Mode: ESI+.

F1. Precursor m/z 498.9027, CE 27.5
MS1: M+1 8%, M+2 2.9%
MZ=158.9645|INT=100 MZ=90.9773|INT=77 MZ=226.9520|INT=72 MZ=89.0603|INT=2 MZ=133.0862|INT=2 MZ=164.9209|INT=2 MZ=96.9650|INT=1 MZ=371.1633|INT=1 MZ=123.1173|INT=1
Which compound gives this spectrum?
Probably not a sample metabolite as such: salt cluster ion, C7H3O10F6Na6+. Eluted at 1450 s.

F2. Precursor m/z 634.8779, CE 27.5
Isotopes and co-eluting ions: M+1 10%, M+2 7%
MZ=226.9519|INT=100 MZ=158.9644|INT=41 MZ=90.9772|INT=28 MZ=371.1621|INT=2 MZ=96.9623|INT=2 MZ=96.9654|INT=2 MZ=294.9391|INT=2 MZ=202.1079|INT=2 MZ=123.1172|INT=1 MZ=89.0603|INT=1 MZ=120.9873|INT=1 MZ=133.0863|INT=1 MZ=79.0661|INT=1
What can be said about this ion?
Reads as inorganic or metal-containing ion. Eluted at 1450 s.

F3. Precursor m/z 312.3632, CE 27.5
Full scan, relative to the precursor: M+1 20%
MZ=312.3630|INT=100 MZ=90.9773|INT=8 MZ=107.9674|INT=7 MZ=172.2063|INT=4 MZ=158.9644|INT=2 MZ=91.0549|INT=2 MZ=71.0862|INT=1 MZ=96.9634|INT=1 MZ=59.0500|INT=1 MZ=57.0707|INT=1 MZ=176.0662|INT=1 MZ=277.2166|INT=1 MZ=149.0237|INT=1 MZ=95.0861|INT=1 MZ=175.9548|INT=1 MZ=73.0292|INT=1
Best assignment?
Small ions: 172.2063 C11H26N+, 95.0861 C7H11+, 91.0549 C7H7+, 71.0862 C5H11+. Often a marker: 91.0549 (benzyl or tropylium); isomers are possible. Eluted at 1450 s.

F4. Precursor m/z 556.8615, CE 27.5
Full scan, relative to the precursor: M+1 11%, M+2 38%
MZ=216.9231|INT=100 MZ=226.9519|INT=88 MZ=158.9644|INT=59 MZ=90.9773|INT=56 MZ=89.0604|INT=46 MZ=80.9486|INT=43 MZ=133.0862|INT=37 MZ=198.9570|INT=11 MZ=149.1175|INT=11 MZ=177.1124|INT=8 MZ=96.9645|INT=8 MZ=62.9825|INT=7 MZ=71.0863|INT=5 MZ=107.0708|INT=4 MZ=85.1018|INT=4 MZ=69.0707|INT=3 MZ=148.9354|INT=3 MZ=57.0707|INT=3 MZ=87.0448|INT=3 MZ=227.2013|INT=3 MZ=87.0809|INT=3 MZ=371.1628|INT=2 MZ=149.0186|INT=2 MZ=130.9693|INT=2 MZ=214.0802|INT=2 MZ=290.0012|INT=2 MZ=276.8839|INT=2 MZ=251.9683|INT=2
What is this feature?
Reads as inorganic or metal-containing ion. Eluted at 1451 s.

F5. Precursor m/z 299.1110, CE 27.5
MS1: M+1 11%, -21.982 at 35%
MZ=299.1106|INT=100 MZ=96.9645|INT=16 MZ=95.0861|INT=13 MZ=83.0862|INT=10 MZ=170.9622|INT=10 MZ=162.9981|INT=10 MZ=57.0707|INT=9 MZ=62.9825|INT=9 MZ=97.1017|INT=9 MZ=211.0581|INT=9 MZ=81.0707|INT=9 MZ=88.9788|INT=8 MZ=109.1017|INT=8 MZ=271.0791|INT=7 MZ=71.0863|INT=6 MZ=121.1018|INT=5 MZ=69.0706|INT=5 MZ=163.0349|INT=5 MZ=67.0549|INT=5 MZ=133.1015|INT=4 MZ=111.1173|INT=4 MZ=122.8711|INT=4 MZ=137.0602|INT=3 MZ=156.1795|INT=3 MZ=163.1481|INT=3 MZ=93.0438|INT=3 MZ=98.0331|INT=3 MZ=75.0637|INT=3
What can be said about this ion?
Tentative composition C12H20NaO7+. This scan alone may not settle the call. Eluted at 1451 s.
Annotated peaks: 57.0707 = C4H9+ | 67.0549 = C5H7+ | 69.0706 = C5H9+ | 71.0863 = C5H11+ | 81.0707 = C6H9+ | 83.0862 = C6H11+ | 95.0861 = C7H11+ | 97.1017 = C7H13+ | 109.1017 = C8H13+ | 111.1173 = C8H15+ | 121.1018 = C9H13+ | 133.1015 = C10H13+ | 137.0602 = C8H9O2+ | 211.0581 = C8H12NaO5+ | 271.0791 = C10H16NaO7+ | 299.1106 = precursor

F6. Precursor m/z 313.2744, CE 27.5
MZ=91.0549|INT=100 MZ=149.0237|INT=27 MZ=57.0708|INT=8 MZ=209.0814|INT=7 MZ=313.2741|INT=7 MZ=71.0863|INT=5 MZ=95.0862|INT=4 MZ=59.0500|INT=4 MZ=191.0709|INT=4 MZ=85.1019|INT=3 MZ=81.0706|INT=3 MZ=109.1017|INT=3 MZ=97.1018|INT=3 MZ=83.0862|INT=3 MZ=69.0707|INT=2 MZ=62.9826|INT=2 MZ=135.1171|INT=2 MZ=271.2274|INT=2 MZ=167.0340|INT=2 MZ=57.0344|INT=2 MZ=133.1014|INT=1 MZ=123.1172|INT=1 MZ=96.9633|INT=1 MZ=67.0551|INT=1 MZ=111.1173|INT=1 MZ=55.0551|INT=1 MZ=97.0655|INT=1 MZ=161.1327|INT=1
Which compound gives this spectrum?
Tentatively the lipid MG 16:0 (C19H38O4, [M+H-H2O]+). The spectrum may be mixed. Eluted at 1451 s.
Annotated peaks: 57.0708 = C4H9+ | 59.0500 = C3H7O+ | 71.0863 = C5H11+ | 91.0549 = C7H7+ | 95.0862 = C7H11+ | 313.2741 = precursor

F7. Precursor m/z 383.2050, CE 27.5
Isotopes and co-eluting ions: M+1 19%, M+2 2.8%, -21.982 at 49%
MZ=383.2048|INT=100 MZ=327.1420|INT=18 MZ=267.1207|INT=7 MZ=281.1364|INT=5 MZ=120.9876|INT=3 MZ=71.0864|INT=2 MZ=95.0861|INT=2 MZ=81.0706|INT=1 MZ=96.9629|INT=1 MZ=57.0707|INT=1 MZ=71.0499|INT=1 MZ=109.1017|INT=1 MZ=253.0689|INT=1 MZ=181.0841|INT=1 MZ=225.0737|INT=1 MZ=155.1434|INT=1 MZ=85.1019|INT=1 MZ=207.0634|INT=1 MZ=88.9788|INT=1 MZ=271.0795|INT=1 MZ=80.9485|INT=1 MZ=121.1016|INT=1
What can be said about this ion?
[M+Na]+ of C18H32O7, probably Tributyl citrate, CCCCOC(=O)CC(O)(CC(=O)OCCCC)C(=O)OCCCC. Likely class: Carboxylic acids and derivatives. Eluted at 1452 s.
Annotated peaks: 57.0707 = C4H9+ | 71.0499 = C4H7O+ | 71.0864 = C5H11+ | 81.0706 = C6H9+ | 95.0861 = C7H11+ | 109.1017 = C8H13+ | 181.0841 = C8H14NaO3+ | 225.0737 = C9H14NaO5+ | 253.0689 = C10H14NaO6+ | 267.1207 = C12H20NaO5+ | 281.1364 = C13H22NaO5+ | 327.1420 = C14H24NaO7+ | 383.2048 = precursor
Possible structures for C18H32O7 [M+Na]+ (probability): Tributyl citrate, CCCCOC(=O)CC(O)(CC(=O)OCCCC)C(=O)OCCCC, p=0.87 | tris(2-methylpropyl) 2-hydroxypropane-1,2,3-tricarboxylate, CC(C)COC(=O)CC(O)(CC(=O)OCC(C)C)C(=O)OCC(C)C, p=0.06 | something else, p=0.07

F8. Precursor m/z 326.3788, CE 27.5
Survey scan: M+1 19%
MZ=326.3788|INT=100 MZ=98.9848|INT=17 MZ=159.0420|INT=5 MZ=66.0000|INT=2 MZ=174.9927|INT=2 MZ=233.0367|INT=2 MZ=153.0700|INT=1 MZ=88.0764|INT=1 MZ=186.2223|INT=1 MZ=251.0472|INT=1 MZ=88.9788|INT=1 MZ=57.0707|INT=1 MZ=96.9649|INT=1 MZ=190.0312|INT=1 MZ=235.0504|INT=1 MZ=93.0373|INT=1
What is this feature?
Tentative composition C22H48N+. Eluted at 1453 s.

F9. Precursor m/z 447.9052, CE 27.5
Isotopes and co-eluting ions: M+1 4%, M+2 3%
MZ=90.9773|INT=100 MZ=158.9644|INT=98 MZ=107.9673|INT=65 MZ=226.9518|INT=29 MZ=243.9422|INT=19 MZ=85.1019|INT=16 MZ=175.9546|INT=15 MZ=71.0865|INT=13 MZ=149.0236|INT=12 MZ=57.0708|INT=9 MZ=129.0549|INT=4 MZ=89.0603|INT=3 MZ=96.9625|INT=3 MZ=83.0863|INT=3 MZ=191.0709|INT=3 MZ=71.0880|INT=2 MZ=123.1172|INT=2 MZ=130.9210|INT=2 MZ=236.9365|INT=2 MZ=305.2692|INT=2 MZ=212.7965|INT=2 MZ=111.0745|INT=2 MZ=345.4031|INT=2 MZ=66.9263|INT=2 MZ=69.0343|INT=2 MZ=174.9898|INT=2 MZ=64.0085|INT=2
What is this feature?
Reads as inorganic or metal-containing ion. Eluted at 1454 s.

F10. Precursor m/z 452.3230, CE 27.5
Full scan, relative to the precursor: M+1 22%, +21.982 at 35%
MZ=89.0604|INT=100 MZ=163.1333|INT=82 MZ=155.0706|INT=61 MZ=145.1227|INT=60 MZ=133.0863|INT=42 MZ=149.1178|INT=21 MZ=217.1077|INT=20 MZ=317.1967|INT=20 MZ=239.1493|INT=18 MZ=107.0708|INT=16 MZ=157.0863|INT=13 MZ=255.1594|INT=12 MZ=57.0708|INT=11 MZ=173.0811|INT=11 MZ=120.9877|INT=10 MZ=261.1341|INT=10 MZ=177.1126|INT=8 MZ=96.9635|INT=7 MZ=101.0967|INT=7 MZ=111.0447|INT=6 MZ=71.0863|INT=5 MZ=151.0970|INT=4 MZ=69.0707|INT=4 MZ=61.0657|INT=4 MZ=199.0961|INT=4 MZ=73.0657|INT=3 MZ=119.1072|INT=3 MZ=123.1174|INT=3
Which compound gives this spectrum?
[M+NH4]+ of C22H42O8, probably Bis[2-(2-butoxyethoxy)ethyl] hexandioate, CCCCOCCOCCOC(=O)CCCCC(=O)OCCOCCOCCCC. Eluted at 1455 s.
Annotated peaks: 57.0708 = C4H9+ | 71.0863 = C5H11+ | 89.0604 = C4H9O2+ | 101.0967 = C6H13O+ | 107.0708 = C4H11O3+ | 111.0447 = C6H7O2+ | 133.0863 = C6H13O3+ | 145.1227 = C8H17O2+ | 149.1178 = C7H17O3+ | 151.0970 = C6H15O4+ | 155.0706 = C8H11O3+ | 157.0863 = C8H13O3+ | 163.1333 = C8H19O3+ | 173.0811 = C8H13O4+ | 177.1126 = C8H17O4+ | 217.1077 = C10H17O5+ | 239.1493 = C10H23O6+
Possible structures for C22H42O8 [M+NH4]+ (probability): Bis[2-(2-butoxyethoxy)ethyl] hexandioate, CCCCOCCOCCOC(=O)CCCCC(=O)OCCOCCOCCCC, p=0.72 | something else, p=0.28

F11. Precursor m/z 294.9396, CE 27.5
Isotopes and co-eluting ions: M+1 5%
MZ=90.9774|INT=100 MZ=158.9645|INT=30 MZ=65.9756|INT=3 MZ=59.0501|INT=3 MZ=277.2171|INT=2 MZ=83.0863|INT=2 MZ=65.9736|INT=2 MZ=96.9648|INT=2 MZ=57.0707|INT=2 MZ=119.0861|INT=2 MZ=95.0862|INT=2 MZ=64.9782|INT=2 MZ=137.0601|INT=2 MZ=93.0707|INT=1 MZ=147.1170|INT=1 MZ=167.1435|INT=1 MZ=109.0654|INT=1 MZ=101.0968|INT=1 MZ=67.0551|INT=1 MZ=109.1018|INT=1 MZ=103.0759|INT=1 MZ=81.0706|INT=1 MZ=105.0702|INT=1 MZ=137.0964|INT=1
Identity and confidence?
Probably not a sample metabolite as such: salt cluster ion, C4O4F6Na3+. Eluted at 1455 s.

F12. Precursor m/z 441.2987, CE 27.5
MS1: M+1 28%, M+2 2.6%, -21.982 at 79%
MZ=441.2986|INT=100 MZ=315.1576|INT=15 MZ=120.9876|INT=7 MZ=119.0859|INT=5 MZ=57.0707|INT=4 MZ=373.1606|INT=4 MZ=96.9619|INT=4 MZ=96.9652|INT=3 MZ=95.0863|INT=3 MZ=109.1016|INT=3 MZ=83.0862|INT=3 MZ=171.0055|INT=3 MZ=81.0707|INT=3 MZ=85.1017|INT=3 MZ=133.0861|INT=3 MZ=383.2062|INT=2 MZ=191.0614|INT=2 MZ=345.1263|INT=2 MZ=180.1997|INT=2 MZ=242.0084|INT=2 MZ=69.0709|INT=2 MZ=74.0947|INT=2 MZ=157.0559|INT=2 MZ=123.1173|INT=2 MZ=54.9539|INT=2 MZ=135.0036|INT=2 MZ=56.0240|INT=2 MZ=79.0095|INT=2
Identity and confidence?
Tentatively Diisononyl phthalate, CC(C)CCCCCCOC(=O)c1ccccc1C(=O)OCCCCCCC(C)C or a related isomer (C26H42O4, [M+Na]+). Eluted at 1455 s.
Annotated peaks: 57.0707 = C4H9+ | 69.0709 = C5H9+ | 81.0707 = C6H9+ | 83.0862 = C6H11+ | 85.1017 = C6H13+ | 95.0863 = C7H11+ | 109.1016 = C8H13+ | 119.0859 = C9H11+ | 123.1173 = C9H15+ | 315.1576 = C17H24NaO4+ | 441.2986 = precursor
Possible structures for C26H42O4 [M+Na]+ (probability): Diisononyl phthalate, CC(C)CCCCCCOC(=O)c1ccccc1C(=O)OCCCCCCC(C)C, p=0.60 | something else, p=0.40

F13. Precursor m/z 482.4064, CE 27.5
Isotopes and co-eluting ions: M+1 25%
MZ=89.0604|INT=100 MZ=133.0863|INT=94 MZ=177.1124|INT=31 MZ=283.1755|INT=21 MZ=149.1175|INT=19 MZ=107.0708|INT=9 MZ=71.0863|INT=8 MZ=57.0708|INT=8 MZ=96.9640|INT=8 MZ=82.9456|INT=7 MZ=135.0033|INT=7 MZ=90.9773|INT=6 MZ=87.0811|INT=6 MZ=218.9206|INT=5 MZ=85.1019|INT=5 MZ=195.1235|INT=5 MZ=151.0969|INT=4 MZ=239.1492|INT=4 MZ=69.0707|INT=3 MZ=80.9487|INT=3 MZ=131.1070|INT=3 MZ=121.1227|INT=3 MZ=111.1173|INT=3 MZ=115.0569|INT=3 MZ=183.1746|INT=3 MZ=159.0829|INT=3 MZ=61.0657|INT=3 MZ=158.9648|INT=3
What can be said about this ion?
Ion C25H56NO7+, likely [M+NH4]+ of C25H52O7; structure open. Likely class: Organooxygen compounds. Eluted at 1456 s.
Annotated peaks: 57.0708 = C4H9+ | 71.0863 = C5H11+ | 85.1019 = C6H13+ | 87.0811 = C5H11O+ | 107.0708 = C4H11O3+ | 149.1175 = C7H17O3+ | 195.1235 = C8H19O5+ | 283.1755 = C12H27O7+
Possible structures for C25H52O7 [M+NH4]+ (probability): CCCCCCCCCCCCCOCCOCCOCCOCCOCCOCCO, p=0.24 | CCCCCCCCCCCC(C)OCCOCCOCCOCCOCCOCCO (in silico), p=0.08 | something else, p=0.68

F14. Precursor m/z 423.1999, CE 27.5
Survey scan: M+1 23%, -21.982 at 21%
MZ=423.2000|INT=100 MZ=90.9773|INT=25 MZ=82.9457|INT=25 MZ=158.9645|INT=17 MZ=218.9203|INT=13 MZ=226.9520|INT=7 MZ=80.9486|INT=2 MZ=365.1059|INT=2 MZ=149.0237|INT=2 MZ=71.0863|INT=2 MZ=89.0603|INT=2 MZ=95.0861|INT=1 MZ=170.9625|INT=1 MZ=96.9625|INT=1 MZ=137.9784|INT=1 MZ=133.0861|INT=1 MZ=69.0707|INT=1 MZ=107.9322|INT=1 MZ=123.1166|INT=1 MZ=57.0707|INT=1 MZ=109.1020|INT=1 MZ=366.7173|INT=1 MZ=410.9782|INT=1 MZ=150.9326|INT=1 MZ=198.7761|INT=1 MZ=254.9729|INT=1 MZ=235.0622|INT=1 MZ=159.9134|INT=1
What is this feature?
The ion is C20H32NaO8+. This ion alone may not settle the call. Eluted at 1456 s.

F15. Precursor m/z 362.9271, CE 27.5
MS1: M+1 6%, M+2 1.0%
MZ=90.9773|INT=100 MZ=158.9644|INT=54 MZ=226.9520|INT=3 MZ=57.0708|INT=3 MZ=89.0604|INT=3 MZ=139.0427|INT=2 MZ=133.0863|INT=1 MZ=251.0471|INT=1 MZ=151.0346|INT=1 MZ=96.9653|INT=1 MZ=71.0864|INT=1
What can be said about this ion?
Probably not a sample metabolite as such: salt cluster ion, C5H5O10Na6+. Eluted at 1457 s.

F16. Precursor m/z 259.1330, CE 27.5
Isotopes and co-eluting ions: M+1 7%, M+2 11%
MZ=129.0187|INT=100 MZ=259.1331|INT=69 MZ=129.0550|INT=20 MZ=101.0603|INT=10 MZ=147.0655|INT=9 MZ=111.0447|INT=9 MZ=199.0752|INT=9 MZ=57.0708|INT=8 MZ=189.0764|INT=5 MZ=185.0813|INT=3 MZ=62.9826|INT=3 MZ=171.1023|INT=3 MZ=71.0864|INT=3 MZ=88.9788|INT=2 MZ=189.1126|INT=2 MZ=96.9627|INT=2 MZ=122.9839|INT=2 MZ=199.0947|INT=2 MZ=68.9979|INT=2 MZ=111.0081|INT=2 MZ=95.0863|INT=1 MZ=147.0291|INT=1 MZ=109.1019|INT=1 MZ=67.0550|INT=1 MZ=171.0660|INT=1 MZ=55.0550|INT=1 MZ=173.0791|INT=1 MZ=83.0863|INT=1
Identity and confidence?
Probably not a sample metabolite as such: magnesium adduct ion, MgC10H23N2O2S+. Eluted at 1459 s.

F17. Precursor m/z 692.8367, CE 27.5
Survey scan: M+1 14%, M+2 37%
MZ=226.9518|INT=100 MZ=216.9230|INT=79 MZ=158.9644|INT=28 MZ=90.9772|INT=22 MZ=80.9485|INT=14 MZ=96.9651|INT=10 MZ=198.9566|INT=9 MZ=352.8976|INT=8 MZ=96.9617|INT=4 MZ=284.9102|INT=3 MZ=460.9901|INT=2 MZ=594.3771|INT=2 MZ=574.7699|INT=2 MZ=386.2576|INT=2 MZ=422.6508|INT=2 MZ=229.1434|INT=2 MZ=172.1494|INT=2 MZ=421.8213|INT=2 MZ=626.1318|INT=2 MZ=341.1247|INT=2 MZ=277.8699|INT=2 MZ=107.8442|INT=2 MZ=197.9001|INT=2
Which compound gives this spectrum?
Reads as inorganic or metal-containing ion. Eluted at 1459 s.

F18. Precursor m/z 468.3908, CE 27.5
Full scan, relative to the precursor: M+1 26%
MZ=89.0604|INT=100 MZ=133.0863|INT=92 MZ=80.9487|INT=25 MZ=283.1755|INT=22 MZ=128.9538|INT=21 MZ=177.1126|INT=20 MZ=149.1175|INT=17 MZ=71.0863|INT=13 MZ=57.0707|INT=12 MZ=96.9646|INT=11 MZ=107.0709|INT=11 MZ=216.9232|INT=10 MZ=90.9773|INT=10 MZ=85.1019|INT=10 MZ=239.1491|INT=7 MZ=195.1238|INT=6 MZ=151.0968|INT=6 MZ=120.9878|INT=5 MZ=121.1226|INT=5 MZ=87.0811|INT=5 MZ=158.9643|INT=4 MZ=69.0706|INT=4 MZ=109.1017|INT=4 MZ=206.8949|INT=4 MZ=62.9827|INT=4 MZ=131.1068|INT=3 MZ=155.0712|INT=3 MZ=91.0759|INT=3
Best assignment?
Ion C24H54NO7+, likely [M+NH4]+ of C24H50O7; structure open. Likely class: Organooxygen compounds. Eluted at 1462 s.
Annotated peaks: 57.0707 = C4H9+ | 69.0706 = C5H9+ | 71.0863 = C5H11+ | 85.1019 = C6H13+ | 87.0811 = C5H11O+ | 107.0709 = C4H11O3+ | 109.1017 = C8H13+ | 149.1175 = C7H17O3+ | 151.0968 = C6H15O4+ | 195.1238 = C8H19O5+ | 239.1491 = C10H23O6+ | 283.1755 = C12H27O7+
Possible structures for C24H50O7 [M+NH4]+ (probability): Hexaethylene glycol monododecyl ether, CCCCCCCCCCCCOCCOCCOCCOCCOCCOCCO, p=0.36 | something else, p=0.64

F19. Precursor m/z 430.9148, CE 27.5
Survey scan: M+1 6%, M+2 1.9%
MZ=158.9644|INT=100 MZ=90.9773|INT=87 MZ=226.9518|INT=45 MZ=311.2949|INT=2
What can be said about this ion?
Probably not a sample metabolite as such: salt cluster ion, C6H6O12Na7+. Eluted at 1462 s.

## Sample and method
Species: Homo sapiens
Acquired on: Thermo Q Exactive Orbitrap
Extract: acetonitrile phase (polar lipids)
Material: adipose tissue
Clinical group: healthy
This injection: extraction phase: ACN; sample source: Abdominal WAT; chromatography: Reversed phase; Thermo Accucore C18 (150 x 2.1mm,2.6um)
Project: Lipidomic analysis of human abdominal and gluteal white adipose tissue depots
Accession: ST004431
